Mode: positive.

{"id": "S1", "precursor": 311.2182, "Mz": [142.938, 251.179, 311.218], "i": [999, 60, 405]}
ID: Ion formula probably C16H32NaO4+. This ion alone may not settle the call. Some main peaks are unassigned, so the spectrum may be mixed. Retention 18.1 min.

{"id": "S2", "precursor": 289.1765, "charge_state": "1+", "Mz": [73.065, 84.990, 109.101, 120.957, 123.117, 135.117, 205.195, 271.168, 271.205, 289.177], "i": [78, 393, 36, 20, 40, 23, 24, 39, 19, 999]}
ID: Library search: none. No confident formula. By mass alone: 135.117 C10H15+, 123.117 C9H15+, 109.101 C8H13+. Retention 18.1 min.

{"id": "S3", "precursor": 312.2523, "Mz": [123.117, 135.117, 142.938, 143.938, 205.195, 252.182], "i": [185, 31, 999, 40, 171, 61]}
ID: Ion formula probably C18H34NO3+. A better scan would help confirm this. Retention 18.1 min.

{"id": "S4", "precursor": 283.1898, "Mz": [59.049, 81.070, 95.086, 109.101, 119.085, 121.065, 121.101, 149.096, 265.179, 283.188], "i": [67, 80, 85, 68, 151, 322, 58, 999, 59, 99], "annotation": ["C3H7O+", "C6H9+", "C7H11+", "C8H13+", "C9H11+", "C8H9O+", "C9H13+", "C10H13O+", "C16H25O3+ loss of H2O", "C16H27O4+ (precursor)"]}
ID: Ion formula probably C16H27O4+. This ion alone may not settle the call. (p = 0.80). Retention 18.1 min.

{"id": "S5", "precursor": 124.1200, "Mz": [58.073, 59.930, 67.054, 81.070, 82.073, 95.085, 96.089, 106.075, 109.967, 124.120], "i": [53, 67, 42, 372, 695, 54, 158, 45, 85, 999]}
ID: The ion is C9H15+. What was isolated is the M+1 isotope of that ion. Retention 18.1 min.

{"id": "S6", "precursor": 321.2053, "charge_state": "1+", "Mz": [93.070, 107.085, 121.101, 135.117, 153.054, 167.070, 235.133, 289.177, 303.195, 321.205], "i": [108, 98, 193, 170, 113, 95, 148, 406, 102, 999], "annotation": ["C7H9+", "C8H11+", "C9H13+", "C10H15+", "C8H9O3+", "C9H11O3+", "C14H19O3+ loss of C5H10O", "", "C19H27O3+ loss of H2O", "C19H29O4+ (precursor)"]}
ID: C19H29O4+; most likely C19H28O4 as [M+H]+. No structure assigned. (p = 0.84). Retention 18.1 min.

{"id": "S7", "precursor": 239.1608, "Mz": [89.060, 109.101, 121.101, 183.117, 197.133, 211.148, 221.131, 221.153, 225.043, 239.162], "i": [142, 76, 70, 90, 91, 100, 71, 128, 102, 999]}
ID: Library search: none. No confident formula. By mass alone: 89.060 C4H9O2+. Retention 18.2 min.

{"id": "S8", "precursor": 79.0212, "Mz": [61.011, 62.019, 62.990, 63.998, 79.021], "i": [189, 47, 19, 558, 999], "annotation": ["C2H5S+ loss of H2O", "", "", "", "C2H7OS+ (precursor)"]}
ID: C2H6OS, seen as [M+H]+; assigned to Dimethyl sulfoxide, C[S+](C)[O-]. (p = 0.90). Retention 18.2 min.
Chance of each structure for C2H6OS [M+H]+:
- 0.90 Dimethyl sulfoxide, C[S+](C)[O-]
- 0.10 not listed

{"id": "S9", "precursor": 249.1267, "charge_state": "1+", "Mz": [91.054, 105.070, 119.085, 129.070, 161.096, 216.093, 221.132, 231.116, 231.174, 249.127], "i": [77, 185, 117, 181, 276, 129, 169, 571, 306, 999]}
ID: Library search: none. No confident formula. Precursor loses H2O to 231.116, CO to 221.132. By mass alone: 129.070 C10H9+, 119.085 C9H11+, 105.070 C8H9+, 91.054 C7H7+. Retention 18.2 min.

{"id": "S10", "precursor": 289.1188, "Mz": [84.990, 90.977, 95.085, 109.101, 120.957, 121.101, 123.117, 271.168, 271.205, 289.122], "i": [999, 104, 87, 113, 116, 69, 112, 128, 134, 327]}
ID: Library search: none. No confident formula. By mass alone: 123.117 C9H15+, 121.101 C9H13+, 109.101 C8H13+, 95.085 C7H11+. Retention 18.2 min.

{"id": "S11", "precursor": 364.2256, "charge_state": "1+", "Mz": [152.051, 217.110, 244.133, 258.148, 266.138, 272.164, 273.172, 307.156, 308.164, 364.226], "i": [28, 70, 753, 349, 31, 52, 884, 34, 706, 999], "annotation": ["", "", "C15H18NO2+", "C16H20NO2+", "", "C17H22NO2+ loss of C7H8", "C17H23NO2+•", "", "C20H22NO2+ loss of C4H8", "C24H30NO2+ (precursor)"]}
ID: C24H30NO2+; most likely C24H29NO2 as [M+H]+. No structure assigned. (p = 0.76). Retention 18.2 min.

{"id": "S12", "precursor": 267.1945, "Mz": [91.054, 105.070, 107.049, 119.085, 129.070, 131.086, 221.132, 231.117, 249.127, 253.085], "i": [86, 999, 200, 727, 78, 101, 131, 484, 338, 105], "annotation": ["C7H7+", "C8H9+", "C7H7O+", "C9H11+", "C10H9+", "C10H11+", "", "", "", ""]}
ID: C16H27O3+; most likely C16H26O3 as [M+H]+. No structure assigned. (p = 0.76). Retention 18.2 min.

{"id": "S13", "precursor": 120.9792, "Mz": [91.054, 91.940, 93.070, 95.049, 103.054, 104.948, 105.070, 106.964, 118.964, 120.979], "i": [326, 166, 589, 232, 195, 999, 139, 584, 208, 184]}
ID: Likely nickel adduct ion: NiC2H7O2+. (p = 0.88). Retention 18.2 min.

{"id": "S14", "precursor": 325.1998, "charge_state": "1+", "Mz": [57.070, 181.049, 209.117, 237.112, 251.127, 269.138], "i": [48, 39, 835, 999, 38, 107], "annotation": ["C4H9+", "", "C12H17O3+", "C13H17O4+ loss of C5H12O", "", "C14H21O5+ loss of C4H8"]}
ID: C18H29O5+; most likely C18H28O5 as [M+H]+. No structure assigned. (p = 0.83). Retention 18.2 min.

{"id": "S15", "precursor": 432.2405, "charge_state": "1+", "Mz": [107.049, 149.060, 205.122, 219.174, 303.089], "i": [471, 999, 40, 211, 339], "annotation": ["C7H7O+", "C9H9O2+", "C13H17O2+", "C15H23O+", "C13H19O6S+"]}
ID: Ion formula probably C21H38NO6S+. (p = 0.66). Retention 18.3 min.
Chance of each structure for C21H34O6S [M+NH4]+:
- 0.16 CC(C)(C)c1cc(CCC(=O)OCCCCS(=O)(=O)O)cc(C(C)(C)C)c1O (in silico)
- 0.84 not listed

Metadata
Mass spectrometer: Q Exactive HF
Study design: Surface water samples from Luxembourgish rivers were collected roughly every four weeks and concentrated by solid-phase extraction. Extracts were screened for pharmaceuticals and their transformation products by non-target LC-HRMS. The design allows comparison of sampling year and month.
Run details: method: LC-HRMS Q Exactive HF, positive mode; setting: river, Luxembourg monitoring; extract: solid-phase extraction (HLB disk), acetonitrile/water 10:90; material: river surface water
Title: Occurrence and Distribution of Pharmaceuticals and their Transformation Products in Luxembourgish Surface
